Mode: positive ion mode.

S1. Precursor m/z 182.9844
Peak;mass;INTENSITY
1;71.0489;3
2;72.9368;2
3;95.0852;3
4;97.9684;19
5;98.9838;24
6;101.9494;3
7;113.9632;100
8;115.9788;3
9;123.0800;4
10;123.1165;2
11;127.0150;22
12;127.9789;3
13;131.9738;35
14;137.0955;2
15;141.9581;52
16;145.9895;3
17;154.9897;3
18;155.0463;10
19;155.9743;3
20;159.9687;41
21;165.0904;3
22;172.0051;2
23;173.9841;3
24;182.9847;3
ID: Probably not a sample metabolite as such: iron adduct ion, FeC5H7N2O2+. Elutes at 1241 s.

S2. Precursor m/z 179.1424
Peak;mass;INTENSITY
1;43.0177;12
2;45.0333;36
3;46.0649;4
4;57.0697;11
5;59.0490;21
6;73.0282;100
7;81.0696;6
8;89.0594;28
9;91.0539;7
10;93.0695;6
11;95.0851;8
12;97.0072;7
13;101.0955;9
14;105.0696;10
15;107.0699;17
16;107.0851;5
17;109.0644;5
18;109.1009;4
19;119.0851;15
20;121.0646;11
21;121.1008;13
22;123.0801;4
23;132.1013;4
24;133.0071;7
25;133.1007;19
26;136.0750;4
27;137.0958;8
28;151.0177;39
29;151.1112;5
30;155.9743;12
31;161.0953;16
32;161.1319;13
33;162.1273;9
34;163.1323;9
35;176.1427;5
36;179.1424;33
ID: Likely formula C12H18O ([M+H]+, ion C12H19O+). Elutes at 1240 s.

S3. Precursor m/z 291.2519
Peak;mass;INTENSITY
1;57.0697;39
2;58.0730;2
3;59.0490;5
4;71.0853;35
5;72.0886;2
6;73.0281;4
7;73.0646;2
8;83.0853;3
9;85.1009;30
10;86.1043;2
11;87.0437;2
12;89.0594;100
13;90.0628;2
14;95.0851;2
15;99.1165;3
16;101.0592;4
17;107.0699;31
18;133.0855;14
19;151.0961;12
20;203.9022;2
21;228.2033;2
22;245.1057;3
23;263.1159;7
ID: [M+H]+ of C16H34O4; a weak lead is 2-[2-(2-decoxyethoxy)ethoxy]ethanol, CCCCCCCCCCOCCOCCOCCO or something close to it. Class: Organooxygen compounds. Elutes at 1237 s.
Possible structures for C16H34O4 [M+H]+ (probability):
  2-[2-(2-decoxyethoxy)ethoxy]ethanol, CCCCCCCCCCOCCOCCOCCO, p=0.55
  2-[2-(2-decan-2-yloxyethoxy)ethoxy]ethanol, CCCCCCCCC(C)OCCOCCOCCO, p=0.04
  none of these, p=0.41
Peak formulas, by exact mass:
  57.0697: C4H9+
  59.0490: C3H7O+
  71.0853: C5H11+
  73.0281: C3H5O2+
  85.1009: C6H13+
  101.0592: C5H9O2+ (loss of C11H26O2)
  107.0699: C4H11O3+ (loss of C12H24O)
  151.0961: C6H15O4+ (loss of C10H20)

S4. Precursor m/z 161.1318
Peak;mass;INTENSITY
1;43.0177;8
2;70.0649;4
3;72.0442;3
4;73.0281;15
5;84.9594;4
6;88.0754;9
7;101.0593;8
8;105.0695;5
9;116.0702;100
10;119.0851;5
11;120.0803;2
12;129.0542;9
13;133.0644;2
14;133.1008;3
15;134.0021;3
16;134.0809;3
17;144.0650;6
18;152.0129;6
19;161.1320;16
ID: Composition C12H17+; not identified further. This ion alone may not settle the call. Some main peaks are unassigned, so the spectrum may be mixed. Elutes at 1239 s.

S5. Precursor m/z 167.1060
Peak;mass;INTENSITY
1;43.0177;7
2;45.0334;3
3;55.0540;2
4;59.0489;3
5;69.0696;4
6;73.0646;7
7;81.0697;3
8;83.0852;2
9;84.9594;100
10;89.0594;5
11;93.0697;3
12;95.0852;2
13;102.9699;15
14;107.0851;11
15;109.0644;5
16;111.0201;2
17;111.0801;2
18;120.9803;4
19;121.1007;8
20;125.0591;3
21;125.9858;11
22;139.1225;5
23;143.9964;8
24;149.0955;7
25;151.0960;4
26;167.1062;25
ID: Likely formula C10H14O2 ([M+H]+, ion C10H15O2+). Some main peaks are unassigned, so the spectrum may be mixed. Elutes at 1240 s.

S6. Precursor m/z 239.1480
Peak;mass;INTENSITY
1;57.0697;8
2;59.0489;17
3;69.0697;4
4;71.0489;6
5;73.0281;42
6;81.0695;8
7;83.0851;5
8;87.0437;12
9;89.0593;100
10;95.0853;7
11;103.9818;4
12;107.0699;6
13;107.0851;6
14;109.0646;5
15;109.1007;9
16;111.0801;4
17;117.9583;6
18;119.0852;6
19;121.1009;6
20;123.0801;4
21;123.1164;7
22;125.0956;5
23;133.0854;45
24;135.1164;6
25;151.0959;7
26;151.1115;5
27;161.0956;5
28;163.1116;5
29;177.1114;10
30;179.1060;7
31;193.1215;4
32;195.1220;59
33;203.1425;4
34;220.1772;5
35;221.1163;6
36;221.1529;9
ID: [M+H]+ of C10H22O6; a weak lead is pentaethylene glycol, OCCOCCOCCOCCOCCO or something close to it. Class: Organooxygen compounds. Elutes at 1241 s.
Possible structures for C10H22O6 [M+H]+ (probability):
  pentaethylene glycol, OCCOCCOCCOCCOCCO, p=0.42
  none of these, p=0.58
Peak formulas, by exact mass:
  57.0697: C4H9+ (loss of C6H14O6)
  59.0489: C3H7O+ (loss of C7H16O5)
  69.0697: C5H9+ (loss of C5H14O6)
  71.0489: C4H7O+ (loss of C6H16O5)
  73.0281: C3H5O2+ (loss of C7H18O4)
  81.0695: C6H9+ (loss of C4H14O6)
  83.0851: C6H11+ (loss of C4H12O6)
  87.0437: C4H7O2+ (loss of C6H16O4)
  89.0593: C4H9O2+ (loss of C6H14O4)
  95.0853: C7H11+ (loss of C3H12O6)
  107.0699: C4H11O3+ (loss of C6H12O3)
  107.0851: C8H11+ (loss of C2H12O6)
  109.0646: C7H9O+ (loss of C3H14O5)
  109.1007: C8H13+ (loss of C2H10O6)
  111.0801: C7H11O+ (loss of C3H12O5)
  119.0852: C9H11+ (loss of CH12O6)
  121.1009: C9H13+ (loss of CH10O6)
  123.0801: C8H11O+ (loss of C2H12O5)
  123.1164: C9H15+ (loss of CH8O6)
  125.0956: C8H13O+ (loss of C2H10O5)
  133.0854: C6H13O3+ (loss of C4H10O3)
  151.0959: C6H15O4+ (loss of C4H8O2)
  177.1114: C8H17O4+ (loss of C2H6O2)
  195.1220: C8H19O5+ (loss of C2H4O)

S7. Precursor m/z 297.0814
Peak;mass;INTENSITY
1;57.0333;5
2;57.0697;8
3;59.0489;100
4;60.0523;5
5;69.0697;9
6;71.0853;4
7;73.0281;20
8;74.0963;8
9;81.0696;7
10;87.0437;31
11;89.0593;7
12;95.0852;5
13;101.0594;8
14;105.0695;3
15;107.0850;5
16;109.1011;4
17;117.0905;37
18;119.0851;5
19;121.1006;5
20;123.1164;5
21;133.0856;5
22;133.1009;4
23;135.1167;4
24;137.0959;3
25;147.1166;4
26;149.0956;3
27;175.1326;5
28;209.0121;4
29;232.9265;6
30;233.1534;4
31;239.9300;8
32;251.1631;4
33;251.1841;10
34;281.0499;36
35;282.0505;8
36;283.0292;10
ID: Fragments with one fitting formula: 101.0594 C5H9O2+, 95.0852 C7H11+, 89.0593 C4H9O2+, 87.0437 C4H7O2+, 81.0696 C6H9+, 74.0963 C4H12N+, 73.0281 C3H5O2+, 69.0697 C5H9+, 59.0489 C3H7O+, 57.0697 C4H9+, 57.0333 C3H5O+. No confident formula. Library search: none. Elutes at 1238 s.

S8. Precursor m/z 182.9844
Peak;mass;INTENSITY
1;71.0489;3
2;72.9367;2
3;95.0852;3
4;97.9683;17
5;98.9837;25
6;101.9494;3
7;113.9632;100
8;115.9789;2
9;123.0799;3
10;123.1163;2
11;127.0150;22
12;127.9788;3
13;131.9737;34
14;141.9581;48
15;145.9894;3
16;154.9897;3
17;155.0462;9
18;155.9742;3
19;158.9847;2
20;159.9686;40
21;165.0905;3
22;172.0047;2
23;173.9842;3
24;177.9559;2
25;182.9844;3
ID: Probably not a sample metabolite as such: iron adduct ion, FeC5H7N2O2+. Elutes at 1240 s.

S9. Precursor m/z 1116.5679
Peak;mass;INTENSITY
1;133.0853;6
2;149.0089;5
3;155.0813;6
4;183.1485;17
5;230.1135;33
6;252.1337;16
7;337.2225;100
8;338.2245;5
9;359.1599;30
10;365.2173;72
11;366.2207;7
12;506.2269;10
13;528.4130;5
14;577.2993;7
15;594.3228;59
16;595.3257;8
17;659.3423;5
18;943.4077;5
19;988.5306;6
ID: Fragments with one fitting formula: 155.0813 C7H11N2O2+, 133.0853 C6H13O3+. No confident formula. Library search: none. Elutes at 1240 s.

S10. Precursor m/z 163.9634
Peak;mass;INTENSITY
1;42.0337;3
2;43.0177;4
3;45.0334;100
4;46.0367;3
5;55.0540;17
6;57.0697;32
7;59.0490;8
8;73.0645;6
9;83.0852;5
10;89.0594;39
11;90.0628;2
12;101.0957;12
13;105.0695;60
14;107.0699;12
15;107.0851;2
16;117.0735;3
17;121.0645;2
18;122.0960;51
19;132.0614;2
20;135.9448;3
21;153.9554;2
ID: No confident formula. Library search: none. Elutes at 1240 s.

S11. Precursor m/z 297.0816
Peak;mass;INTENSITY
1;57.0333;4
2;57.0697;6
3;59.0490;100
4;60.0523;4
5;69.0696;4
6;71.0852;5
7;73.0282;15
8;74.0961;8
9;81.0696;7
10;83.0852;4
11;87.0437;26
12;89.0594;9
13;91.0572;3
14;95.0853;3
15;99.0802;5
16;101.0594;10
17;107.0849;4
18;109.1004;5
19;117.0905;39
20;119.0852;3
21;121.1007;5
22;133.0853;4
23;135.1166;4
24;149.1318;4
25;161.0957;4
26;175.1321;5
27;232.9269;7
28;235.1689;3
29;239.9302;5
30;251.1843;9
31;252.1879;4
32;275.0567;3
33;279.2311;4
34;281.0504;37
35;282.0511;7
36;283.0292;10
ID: Fragments with one fitting formula: 101.0594 C5H9O2+, 89.0594 C4H9O2+, 87.0437 C4H7O2+, 81.0696 C6H9+, 74.0961 C4H12N+, 73.0282 C3H5O2+, 59.0490 C3H7O+, 57.0697 C4H9+. No confident formula. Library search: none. Elutes at 1240 s.

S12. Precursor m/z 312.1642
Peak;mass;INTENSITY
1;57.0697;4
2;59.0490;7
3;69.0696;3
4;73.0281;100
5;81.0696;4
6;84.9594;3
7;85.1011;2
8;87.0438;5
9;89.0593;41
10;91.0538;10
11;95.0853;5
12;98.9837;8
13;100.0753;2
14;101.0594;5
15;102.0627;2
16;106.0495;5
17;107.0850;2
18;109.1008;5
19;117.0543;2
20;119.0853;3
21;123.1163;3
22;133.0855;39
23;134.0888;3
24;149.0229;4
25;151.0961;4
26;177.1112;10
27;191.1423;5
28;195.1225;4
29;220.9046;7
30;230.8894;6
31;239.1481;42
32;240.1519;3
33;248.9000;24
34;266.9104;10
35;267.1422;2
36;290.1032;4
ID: Likely formula C12H22O8 ([M+NH4]+, ion C12H26NO8+). Elutes at 1237 s.
Possible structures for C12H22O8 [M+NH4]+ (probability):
  O=COCCOCCOCCOCCOCCOC=O (in silico), p=0.14
  O=C(O)CCOCCOCCOCCOCCC(=O)O, p=0.07
  none of these, p=0.79
Peak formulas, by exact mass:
  57.0697: C4H9+
  59.0490: C3H7O+
  73.0281: C3H5O2+
  87.0438: C4H7O2+
  89.0593: C4H9O2+
  91.0538: C7H7+
  95.0853: C7H11+
  101.0594: C5H9O2+
  109.1008: C8H13+
  133.0855: C6H13O3+ (loss of C6H13NO5)
  149.0229: C8H5O3+ (loss of C4H21NO5)
  151.0961: C6H15O4+ (loss of C6H11NO4)
  177.1112: C8H17O4+ (loss of C4H9NO4)
  239.1481: C10H23O6+ (loss of C2H3NO2)

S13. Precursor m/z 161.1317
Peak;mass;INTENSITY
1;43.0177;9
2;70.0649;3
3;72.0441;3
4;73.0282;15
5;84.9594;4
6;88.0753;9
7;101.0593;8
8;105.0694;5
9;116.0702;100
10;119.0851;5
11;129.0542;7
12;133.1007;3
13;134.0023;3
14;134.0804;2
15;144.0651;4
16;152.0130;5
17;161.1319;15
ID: Composition C12H17+; not identified further. This ion alone may not settle the call. Some main peaks are unassigned, so the spectrum may be mixed. Elutes at 1238 s.

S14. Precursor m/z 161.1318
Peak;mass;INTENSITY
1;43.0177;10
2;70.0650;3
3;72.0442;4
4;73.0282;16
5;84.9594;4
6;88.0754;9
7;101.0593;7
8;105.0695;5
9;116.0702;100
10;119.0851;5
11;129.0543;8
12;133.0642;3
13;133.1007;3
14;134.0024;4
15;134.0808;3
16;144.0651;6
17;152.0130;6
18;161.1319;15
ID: Composition C12H17+; not identified further. This ion alone may not settle the call. Some main peaks are unassigned, so the spectrum may be mixed. Elutes at 1240 s.

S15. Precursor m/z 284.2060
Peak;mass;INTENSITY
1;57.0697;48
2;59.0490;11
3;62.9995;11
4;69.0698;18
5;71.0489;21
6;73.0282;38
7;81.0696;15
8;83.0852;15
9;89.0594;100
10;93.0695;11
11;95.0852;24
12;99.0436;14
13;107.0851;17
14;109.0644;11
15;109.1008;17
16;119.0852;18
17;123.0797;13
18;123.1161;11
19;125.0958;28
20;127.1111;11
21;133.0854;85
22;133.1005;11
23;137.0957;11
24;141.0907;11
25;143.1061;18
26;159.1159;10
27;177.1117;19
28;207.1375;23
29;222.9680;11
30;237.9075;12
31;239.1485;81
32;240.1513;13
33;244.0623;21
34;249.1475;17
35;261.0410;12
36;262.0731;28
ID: Best ion formula, uncertain: C12H30NO6+. This spectrum alone may not be enough to confirm it. Elutes at 1237 s.
Possible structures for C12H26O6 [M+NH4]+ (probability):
  3,6,9,12,15-Pentaoxaheptadecan-1-ol, CCOCCOCCOCCOCCOCCO, p=0.24
  none of these, p=0.76
Peak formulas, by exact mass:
  57.0697: C4H9+
  59.0490: C3H7O+
  69.0698: C5H9+
  71.0489: C4H7O+
  73.0282: C3H5O2+
  81.0696: C6H9+
  83.0852: C6H11+
  89.0594: C4H9O2+ (loss of C8H21NO4)
  93.0695: C7H9+ (loss of C5H21NO6)
  95.0852: C7H11+ (loss of C5H19NO6)
  99.0436: C5H7O2+ (loss of C7H23NO4)
  107.0851: C8H11+ (loss of C4H19NO6)
  109.0644: C7H9O+ (loss of C5H21NO5)
  109.1008: C8H13+ (loss of C4H17NO6)
  119.0852: C9H11+ (loss of C3H19NO6)
  123.0797: C8H11O+ (loss of C4H19NO5)
  123.1161: C9H15+ (loss of C3H15NO6)
  125.0958: C8H13O+ (loss of C4H17NO5)
  127.1111: C8H15O+ (loss of C4H15NO5)
  133.0854: C6H13O3+ (loss of C6H17NO3)
  133.1005: C10H13+ (loss of C2H17NO6)
  137.0957: C9H13O+ (loss of C3H17NO5)
  141.0907: C8H13O2+ (loss of C4H17NO4)
  143.1061: C8H15O2+ (loss of C4H15NO4)
  239.1485: C10H23O6+ (loss of C2H7N)

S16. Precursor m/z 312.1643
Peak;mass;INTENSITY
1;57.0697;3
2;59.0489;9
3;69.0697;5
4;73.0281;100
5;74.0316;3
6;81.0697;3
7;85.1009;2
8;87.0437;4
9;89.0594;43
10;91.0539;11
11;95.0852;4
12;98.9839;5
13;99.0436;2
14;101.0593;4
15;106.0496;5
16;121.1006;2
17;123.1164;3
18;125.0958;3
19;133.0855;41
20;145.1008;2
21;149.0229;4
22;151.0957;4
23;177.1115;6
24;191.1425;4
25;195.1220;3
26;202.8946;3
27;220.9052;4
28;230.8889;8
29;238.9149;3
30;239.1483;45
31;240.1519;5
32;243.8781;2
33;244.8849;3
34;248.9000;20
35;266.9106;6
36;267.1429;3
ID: Likely formula C12H22O8 ([M+NH4]+, ion C12H26NO8+). Elutes at 1239 s.
Possible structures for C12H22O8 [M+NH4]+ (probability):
  O=COCCOCCOCCOCCOCCOC=O (in silico), p=0.14
  O=C(O)CCOCCOCCOCCOCCC(=O)O, p=0.07
  none of these, p=0.79
Peak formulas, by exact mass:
  59.0489: C3H7O+
  69.0697: C5H9+
  73.0281: C3H5O2+
  87.0437: C4H7O2+
  89.0594: C4H9O2+
  91.0539: C7H7+
  133.0855: C6H13O3+ (loss of C6H13NO5)
  149.0229: C8H5O3+ (loss of C4H21NO5)
  151.0957: C6H15O4+ (loss of C6H11NO4)
  177.1115: C8H17O4+ (loss of C4H9NO4)
  239.1483: C10H23O6+ (loss of C2H3NO2)

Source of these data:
Organism: Archangium primigenium
Instrument: Orbitrap Fusion
Method: Orbitrap Fusion
Data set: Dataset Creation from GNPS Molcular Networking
Keywords: Archangium
MassIVE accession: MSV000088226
